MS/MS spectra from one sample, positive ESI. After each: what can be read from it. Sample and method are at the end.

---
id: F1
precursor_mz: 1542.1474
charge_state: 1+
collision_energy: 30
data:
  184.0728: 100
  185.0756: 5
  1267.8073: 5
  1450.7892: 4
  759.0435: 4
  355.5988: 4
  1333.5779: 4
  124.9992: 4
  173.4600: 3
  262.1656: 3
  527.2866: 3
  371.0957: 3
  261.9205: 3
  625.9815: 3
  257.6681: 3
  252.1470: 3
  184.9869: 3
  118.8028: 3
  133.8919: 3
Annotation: Likely the lipid PC 34:1 (C42H82NO8P, [2M+Na]+). This ion alone may not settle the call. (p = 0.80). It comes off at 1224 s.

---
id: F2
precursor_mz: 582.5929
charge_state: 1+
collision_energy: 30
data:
  282.2775: 100  # C18H36NO+
  281.2945: 33  # C18H37N2+
  299.3056: 32  # C18H39N2O+
  537.5351: 8  # C34H69N2O2+ (loss of C2H7N)
  283.2827: 2
  282.2453: 1
  88.0757: 1
Annotation: Tentatively N-[2-(hexadecanoylamino)ethyl]octadecanamide, CCCCCCCCCCCCCCCCCC(=O)NCCNC(=O)CCCCCCCCCCCCCCC or a related isomer (C36H72N2O2, [M+NH4]+). (p = 0.65). It comes off at 1231 s.
Structure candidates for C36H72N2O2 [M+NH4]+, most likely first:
  N-[2-(hexadecanoylamino)ethyl]octadecanamide, CCCCCCCCCCCCCCCCCC(=O)NCCNC(=O)CCCCCCCCCCCCCCC, p=65%
  not listed, p=35%

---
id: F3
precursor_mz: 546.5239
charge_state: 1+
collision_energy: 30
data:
  262.2520: 100  # C18H32N+
  280.2621: 12  # C18H34NO+
  250.2529: 10  # C17H32N+
  82.0650: 5  # C5H8N+
  262.2249: 3
  81.0697: 3
  92.0106: 3
  89.0596: 2
  262.2809: 2
  69.0695: 2
  416.4836: 2
  85.1010: 2
  470.1615: 2
Annotation: A weak lead: Cer 36:2;O2, C36H69NO3, [M+H-H2O]+. (p = 0.62). It comes off at 1219 s.

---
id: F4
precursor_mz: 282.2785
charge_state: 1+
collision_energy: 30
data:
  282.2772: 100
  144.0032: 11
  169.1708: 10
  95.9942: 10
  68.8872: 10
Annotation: Tentative composition C18H36NO+. May be an in-source fragment. It comes off at 1231 s.

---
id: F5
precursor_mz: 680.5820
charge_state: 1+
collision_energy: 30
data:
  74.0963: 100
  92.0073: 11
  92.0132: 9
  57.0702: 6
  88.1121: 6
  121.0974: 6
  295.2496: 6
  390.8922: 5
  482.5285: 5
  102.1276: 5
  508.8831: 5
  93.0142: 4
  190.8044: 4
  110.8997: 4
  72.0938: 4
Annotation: Ranked ion formulas (unconfirmed): C41H78NO6+, score 0.86. Assuming C41H78NO6+: main product ions: 482.5285 C32H68NO+, 57.0702 C4H9+. It comes off at 1235 s.

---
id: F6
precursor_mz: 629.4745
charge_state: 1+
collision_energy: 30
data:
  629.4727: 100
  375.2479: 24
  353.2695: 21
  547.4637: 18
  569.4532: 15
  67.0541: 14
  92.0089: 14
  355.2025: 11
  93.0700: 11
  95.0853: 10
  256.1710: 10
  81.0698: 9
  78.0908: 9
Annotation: Tentative composition C37H66NaO6+. This spectrum alone may not be enough to confirm it. It comes off at 1234 s.

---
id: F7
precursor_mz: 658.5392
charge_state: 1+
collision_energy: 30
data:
  313.2723: 100  # C19H37O3+
  92.0090: 49
  71.0854: 28  # C5H11+
  95.0853: 25  # C7H11+
  57.0700: 23  # C4H9+
  385.2694: 16
  81.0695: 15  # C6H9+
  85.1009: 15  # C6H13+
  109.1010: 12  # C8H13+
  93.0694: 12  # C7H9+
  238.1248: 11
  91.0543: 10  # C7H7+
  180.1513: 10
  452.8764: 10
  327.7120: 9
  67.0545: 9  # C5H7+
  89.0594: 9
  387.1946: 9
  83.0857: 9  # C6H11+
  484.4337: 8  # C29H58NO4+ (loss of C12H14O)
  443.1264: 8
  541.5452: 8
  55.0542: 7  # C4H7+
  56.9850: 7
  57.0275: 7
Annotation: Tentative composition C41H72NO5+. It comes off at 1235 s.

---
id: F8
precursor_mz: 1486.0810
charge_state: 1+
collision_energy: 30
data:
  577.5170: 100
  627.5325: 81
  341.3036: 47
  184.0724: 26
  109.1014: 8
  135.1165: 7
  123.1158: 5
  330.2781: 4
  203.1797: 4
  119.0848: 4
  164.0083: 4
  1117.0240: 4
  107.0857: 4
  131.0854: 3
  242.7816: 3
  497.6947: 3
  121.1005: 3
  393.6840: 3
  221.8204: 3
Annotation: Composition C80H156N2NaO16P2+; not identified further. This ion alone may not settle the call. Some main peaks are unassigned, so the spectrum may be mixed. It comes off at 1219 s.

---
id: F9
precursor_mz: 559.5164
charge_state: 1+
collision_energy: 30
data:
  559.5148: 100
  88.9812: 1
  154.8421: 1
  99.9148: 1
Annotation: Composition C34H68N2NaO2+; not identified further. This ion alone may not settle the call. It comes off at 1232 s.

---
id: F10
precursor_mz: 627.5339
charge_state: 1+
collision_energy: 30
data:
  341.3046: 100  # C21H41O3+
  95.0850: 86  # C7H11+
  57.0700: 82  # C4H9+
  71.0854: 61  # C5H11+
  85.1013: 57  # C6H13+
  81.0698: 43  # C6H9+
  119.0858: 43  # C9H11+
  91.0542: 40  # C7H7+
  67.0542: 39  # C5H7+
  92.0115: 32
  627.5336: 32  # C41H71O4+ (precursor)
  97.1012: 31  # C7H13+
  109.1006: 31  # C8H13+
  105.0697: 28  # C8H9+
  83.0854: 28  # C6H11+
  93.0697: 27  # C7H9+
  79.0541: 26  # C6H7+
  69.0697: 25  # C5H9+
  133.1018: 20  # C10H13+
  121.1016: 13  # C9H13+
  149.1319: 12  # C11H17+
  369.3957: 12
  369.3094: 12
  143.0849: 12  # C11H11+
  216.2287: 11
  273.1216: 10
  97.0644: 10  # C6H9O+
  203.1788: 10  # C15H23+
  97.8568: 9
Annotation: Tentative composition C41H71O4+. (p = 0.59). It comes off at 1220 s.

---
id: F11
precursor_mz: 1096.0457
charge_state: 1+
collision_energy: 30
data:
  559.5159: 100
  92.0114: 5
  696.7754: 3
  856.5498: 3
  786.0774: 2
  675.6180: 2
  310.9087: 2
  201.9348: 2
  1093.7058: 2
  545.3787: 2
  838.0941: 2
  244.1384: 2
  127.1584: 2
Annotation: Tentative composition C68H136N4NaO4+. This ion alone may not settle the call. Some main peaks are unassigned, so the spectrum may be mixed. It comes off at 1235 s.

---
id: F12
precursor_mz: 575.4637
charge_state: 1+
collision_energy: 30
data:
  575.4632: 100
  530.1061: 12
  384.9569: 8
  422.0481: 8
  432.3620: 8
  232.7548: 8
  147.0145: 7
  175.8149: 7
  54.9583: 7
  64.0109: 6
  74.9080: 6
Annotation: Composition C34H64NaO5+; not identified further. This ion alone may not settle the call. It comes off at 1226 s.

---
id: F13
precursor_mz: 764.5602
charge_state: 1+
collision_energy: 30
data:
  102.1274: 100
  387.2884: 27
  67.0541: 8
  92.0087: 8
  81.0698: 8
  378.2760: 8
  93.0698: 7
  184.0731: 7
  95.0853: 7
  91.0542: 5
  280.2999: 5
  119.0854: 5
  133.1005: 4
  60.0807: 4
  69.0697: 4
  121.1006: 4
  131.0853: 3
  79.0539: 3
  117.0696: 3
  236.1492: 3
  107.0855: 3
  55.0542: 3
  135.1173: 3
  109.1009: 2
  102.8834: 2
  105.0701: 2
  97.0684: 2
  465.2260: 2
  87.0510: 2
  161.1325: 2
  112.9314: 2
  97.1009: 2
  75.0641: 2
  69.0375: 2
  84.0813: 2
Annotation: By mass alone: 119.0854 C9H11+, 102.1274 C6H16N+, 95.0853 C7H11+, 93.0698 C7H9+, 91.0542 C7H7+, 81.0698 C6H9+, 67.0541 C5H7+. It comes off at 1223 s.

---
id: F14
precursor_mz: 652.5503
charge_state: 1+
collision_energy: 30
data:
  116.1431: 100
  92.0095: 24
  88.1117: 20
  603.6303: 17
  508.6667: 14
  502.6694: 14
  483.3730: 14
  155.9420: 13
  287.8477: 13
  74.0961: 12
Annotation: Tentative composition C39H74NO6+. (p = 0.66). It comes off at 1233 s.

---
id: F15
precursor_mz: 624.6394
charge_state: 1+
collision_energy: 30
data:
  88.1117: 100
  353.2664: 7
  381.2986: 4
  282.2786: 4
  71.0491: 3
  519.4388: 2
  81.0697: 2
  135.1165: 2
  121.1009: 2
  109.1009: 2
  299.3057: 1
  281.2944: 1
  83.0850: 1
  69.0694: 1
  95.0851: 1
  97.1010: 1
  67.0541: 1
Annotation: Ranked ion formulas (unconfirmed): C39H82N3O2+, score 0.40. By mass alone: 88.1117 C5H14N+. It comes off at 1231 s.

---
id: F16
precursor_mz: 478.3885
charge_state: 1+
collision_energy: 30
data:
  88.1117: 100  # C5H14N+
  71.0853: 3
Annotation: Tentative composition C29H52NO4+. (p = 0.81). It comes off at 1231 s.

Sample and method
Species: Mus musculus
Acquired on: Thermo Q Exactive Orbitrap
Time: 96 h
Treatment: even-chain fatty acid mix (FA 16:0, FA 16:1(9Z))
Dose: 100 uM
Genotype: wild type
Strain: 3T3-L1
Material: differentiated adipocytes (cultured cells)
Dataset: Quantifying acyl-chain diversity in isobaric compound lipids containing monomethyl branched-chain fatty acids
